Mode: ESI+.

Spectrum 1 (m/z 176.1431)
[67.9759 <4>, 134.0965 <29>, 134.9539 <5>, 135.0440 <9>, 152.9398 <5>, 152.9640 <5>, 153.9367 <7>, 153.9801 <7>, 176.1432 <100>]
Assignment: The ion is C12H18N+. A better scan would help confirm this. tR 12.0 min.

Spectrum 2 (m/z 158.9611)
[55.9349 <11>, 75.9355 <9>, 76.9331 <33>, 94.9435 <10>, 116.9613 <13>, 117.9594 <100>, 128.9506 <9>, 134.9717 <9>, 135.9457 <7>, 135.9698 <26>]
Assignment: Reads as inorganic or metal-containing ion. (p = 0.80). tR 12.0 min.

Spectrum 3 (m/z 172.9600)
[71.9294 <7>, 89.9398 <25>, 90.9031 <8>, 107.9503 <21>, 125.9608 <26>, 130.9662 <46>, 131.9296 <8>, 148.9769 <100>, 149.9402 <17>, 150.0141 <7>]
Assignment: Reads as inorganic or metal-containing ion. (p = 0.80). tR 12.1 min.

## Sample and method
Instrument: Q Exactive
This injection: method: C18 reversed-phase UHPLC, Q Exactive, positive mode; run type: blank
Study: SEED - Rat Cecum
Accession: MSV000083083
